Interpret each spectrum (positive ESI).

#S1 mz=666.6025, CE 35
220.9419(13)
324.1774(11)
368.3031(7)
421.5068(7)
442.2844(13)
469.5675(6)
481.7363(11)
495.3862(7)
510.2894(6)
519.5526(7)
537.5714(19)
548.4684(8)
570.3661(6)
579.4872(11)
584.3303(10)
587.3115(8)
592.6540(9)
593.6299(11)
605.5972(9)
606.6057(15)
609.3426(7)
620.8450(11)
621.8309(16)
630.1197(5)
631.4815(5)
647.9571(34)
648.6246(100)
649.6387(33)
Tentative composition C41H80NO5+. A better scan would help confirm this. Much of the strong signal is not assigned to this ion. Eluted at 96.9 min.

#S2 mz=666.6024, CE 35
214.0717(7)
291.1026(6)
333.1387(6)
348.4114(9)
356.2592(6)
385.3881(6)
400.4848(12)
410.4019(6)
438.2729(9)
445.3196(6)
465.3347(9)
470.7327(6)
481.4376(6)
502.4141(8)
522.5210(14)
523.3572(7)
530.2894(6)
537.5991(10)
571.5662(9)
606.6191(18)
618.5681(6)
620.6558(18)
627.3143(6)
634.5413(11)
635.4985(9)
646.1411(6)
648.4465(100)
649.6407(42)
Tentative composition C41H80NO5+. A better scan would help confirm this. Much of the strong signal is not assigned to this ion. Eluted at 97.0 min.

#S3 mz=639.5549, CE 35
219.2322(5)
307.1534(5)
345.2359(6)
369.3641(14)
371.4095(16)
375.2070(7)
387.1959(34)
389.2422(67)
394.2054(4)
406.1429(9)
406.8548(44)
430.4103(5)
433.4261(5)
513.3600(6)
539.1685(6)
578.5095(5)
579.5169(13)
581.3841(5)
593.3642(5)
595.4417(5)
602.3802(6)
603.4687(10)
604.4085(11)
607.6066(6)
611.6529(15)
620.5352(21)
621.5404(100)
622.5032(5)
Tentative composition C39H75O6+. A better scan would help confirm this. Much of the strong signal is not assigned to this ion. Eluted at 96.9 min.

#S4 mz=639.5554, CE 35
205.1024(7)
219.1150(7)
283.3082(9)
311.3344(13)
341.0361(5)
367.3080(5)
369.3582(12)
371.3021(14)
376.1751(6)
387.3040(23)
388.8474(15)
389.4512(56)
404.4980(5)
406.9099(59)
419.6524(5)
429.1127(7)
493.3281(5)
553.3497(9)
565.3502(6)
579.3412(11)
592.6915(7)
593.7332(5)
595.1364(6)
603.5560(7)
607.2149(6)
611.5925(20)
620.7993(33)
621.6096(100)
Tentative composition C39H75O6+. A better scan would help confirm this. Much of the strong signal is not assigned to this ion. Eluted at 96.8 min.

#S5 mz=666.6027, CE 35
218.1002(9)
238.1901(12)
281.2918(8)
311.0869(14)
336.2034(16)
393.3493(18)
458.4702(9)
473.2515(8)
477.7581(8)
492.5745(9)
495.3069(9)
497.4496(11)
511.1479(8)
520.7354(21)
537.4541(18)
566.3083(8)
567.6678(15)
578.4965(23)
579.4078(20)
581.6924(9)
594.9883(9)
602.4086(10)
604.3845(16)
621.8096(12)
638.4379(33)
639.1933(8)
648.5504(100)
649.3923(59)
Tentative composition C41H80NO5+. A better scan would help confirm this. Much of the strong signal is not assigned to this ion. Eluted at 97.1 min.

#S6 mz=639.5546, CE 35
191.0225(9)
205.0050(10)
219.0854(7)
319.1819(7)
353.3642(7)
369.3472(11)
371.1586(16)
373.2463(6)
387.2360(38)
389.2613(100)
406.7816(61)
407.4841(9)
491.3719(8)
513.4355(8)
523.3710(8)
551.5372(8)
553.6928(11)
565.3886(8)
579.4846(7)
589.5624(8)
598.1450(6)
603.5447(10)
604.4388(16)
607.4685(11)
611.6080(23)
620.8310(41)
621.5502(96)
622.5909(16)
Tentative composition C39H75O6+. A better scan would help confirm this. Much of the strong signal is not assigned to this ion. Eluted at 96.8 min.

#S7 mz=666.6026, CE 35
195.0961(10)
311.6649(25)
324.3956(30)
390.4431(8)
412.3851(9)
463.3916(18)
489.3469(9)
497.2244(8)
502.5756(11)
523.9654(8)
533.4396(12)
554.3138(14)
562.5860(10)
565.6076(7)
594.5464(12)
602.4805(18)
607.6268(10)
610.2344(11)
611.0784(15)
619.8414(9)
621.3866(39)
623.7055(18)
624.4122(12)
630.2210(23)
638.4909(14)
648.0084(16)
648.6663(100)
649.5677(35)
Tentative composition C41H80NO5+. A better scan would help confirm this. Much of the strong signal is not assigned to this ion. Eluted at 97.1 min.

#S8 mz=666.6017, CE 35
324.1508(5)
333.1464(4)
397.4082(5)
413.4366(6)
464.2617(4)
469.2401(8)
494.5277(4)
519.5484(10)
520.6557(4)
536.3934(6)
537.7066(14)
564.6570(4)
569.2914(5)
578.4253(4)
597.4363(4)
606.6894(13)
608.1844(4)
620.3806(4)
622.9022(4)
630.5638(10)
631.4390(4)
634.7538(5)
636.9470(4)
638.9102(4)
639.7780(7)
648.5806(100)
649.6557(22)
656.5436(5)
Tentative composition C41H80NO5+. A better scan would help confirm this. Much of the strong signal is not assigned to this ion. Eluted at 96.9 min.

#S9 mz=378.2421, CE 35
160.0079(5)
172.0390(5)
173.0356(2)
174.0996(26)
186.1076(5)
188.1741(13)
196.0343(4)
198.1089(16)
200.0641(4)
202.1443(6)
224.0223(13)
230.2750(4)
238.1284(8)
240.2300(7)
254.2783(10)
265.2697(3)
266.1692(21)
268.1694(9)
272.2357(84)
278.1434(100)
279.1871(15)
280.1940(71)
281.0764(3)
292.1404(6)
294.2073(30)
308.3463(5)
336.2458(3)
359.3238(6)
Candidate ion formulas, none certain: C17H36N3O4S+ (score 0.78, explains 65%). Top candidate: [M+H]+ of C17H35N3O4S. If C17H36N3O4S+: fragment formulas: 294.2073 C17H28NO3+, 280.1940 C13H30NO3S+, 278.1434 C12H24NO4S+, 268.1694 C10H26N3O3S+, 266.1692 C14H24N3S+, 202.1443 C10H20NO3+. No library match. Eluted at 97.1 min.

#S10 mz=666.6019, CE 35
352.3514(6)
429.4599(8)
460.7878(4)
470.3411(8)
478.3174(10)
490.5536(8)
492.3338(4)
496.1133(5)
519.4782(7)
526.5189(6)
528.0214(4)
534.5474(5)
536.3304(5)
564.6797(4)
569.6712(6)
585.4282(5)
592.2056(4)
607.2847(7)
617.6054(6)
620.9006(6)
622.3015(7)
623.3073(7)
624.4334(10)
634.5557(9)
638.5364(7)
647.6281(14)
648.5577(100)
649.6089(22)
Tentative composition C41H80NO5+. A better scan would help confirm this. Much of the strong signal is not assigned to this ion. Eluted at 96.9 min.

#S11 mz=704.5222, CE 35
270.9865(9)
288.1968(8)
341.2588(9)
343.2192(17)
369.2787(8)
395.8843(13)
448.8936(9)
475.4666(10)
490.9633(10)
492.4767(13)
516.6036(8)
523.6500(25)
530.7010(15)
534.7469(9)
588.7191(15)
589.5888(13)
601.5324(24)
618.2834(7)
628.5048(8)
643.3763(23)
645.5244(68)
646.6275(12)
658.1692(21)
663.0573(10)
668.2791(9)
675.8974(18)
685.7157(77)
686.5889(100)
Tentative composition C38H75NO8P+. Much of the strong signal is not assigned to this ion. Eluted at 96.9 min.

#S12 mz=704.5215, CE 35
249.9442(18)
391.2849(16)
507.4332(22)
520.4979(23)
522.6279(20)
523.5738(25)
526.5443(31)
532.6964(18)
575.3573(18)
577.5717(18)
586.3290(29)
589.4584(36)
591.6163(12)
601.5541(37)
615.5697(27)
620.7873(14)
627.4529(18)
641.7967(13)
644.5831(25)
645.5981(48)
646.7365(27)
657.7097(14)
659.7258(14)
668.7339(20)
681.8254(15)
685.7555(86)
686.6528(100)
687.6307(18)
Tentative composition C38H75NO8P+. Much of the strong signal is not assigned to this ion. Eluted at 96.9 min.

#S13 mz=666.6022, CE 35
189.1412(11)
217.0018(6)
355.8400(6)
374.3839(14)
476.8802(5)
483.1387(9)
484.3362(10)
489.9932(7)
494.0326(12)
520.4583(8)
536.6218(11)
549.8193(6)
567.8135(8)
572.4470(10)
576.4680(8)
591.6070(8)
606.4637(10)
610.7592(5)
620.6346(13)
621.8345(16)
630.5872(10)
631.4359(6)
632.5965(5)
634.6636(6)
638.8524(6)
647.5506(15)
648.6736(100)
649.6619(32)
Tentative composition C41H80NO5+. A better scan would help confirm this. Much of the strong signal is not assigned to this ion. Eluted at 97.0 min.

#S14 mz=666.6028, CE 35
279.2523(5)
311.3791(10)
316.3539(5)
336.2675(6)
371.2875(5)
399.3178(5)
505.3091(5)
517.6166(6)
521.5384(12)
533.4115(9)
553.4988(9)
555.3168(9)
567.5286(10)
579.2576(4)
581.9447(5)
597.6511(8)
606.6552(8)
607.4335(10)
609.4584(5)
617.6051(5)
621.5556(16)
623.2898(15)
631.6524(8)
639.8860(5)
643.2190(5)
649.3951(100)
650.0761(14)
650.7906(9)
Tentative composition C41H80NO5+. A better scan would help confirm this. Much of the strong signal is not assigned to this ion. Eluted at 97.1 min.

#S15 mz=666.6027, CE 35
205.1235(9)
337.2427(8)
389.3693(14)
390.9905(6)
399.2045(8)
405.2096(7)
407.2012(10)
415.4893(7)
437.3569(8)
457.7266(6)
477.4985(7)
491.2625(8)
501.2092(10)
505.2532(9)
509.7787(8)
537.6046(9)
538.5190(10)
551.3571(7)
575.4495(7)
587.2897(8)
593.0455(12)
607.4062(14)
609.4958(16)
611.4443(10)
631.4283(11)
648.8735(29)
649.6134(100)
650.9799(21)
Tentative composition C41H80NO5+. A better scan would help confirm this. Much of the strong signal is not assigned to this ion. Eluted at 97.1 min.

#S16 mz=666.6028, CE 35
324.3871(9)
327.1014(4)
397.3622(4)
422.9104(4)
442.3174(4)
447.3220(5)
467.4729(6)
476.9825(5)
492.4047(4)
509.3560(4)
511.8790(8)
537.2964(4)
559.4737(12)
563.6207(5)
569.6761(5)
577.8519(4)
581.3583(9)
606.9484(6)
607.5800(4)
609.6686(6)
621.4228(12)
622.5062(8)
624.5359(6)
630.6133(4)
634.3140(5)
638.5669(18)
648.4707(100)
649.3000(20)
Tentative composition C41H80NO5+. A better scan would help confirm this. Much of the strong signal is not assigned to this ion. Eluted at 97.0 min.

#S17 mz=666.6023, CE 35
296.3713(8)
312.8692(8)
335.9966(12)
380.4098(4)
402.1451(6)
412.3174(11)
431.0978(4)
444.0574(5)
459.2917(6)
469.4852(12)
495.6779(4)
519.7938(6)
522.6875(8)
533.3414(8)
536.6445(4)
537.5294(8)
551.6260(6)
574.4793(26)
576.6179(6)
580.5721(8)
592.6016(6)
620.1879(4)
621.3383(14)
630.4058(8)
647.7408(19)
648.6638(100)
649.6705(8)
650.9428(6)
Tentative composition C41H80NO5+. A better scan would help confirm this. Much of the strong signal is not assigned to this ion. Eluted at 97.0 min.

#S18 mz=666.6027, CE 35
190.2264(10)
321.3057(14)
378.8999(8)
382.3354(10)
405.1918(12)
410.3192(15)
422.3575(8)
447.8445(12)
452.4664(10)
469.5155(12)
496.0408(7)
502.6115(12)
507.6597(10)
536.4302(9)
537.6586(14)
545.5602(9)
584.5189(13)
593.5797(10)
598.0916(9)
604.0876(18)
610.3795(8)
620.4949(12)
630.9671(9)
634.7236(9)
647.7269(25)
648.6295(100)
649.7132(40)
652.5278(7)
Tentative composition C41H80NO5+. A better scan would help confirm this. Much of the strong signal is not assigned to this ion. Eluted at 96.8 min.

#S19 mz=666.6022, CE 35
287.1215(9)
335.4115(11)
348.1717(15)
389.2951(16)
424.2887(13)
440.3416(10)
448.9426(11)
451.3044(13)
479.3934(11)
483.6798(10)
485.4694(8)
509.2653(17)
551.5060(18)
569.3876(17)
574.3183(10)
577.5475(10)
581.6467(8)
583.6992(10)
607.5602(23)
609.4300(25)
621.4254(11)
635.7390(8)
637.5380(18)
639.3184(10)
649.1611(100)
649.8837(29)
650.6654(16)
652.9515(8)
Tentative composition C41H80NO5+. A better scan would help confirm this. Much of the strong signal is not assigned to this ion. Eluted at 97.0 min.

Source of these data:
Listed for the study as a whole: Petroselinum crispum, blank sample
Acquired on: LTQ-FT (Thermo Fisher Scientific)
This injection: cultivar: Paramount; tissue: root; organism: Petroselinum crispum
Title: LC-MS analysis of parsley
Accession: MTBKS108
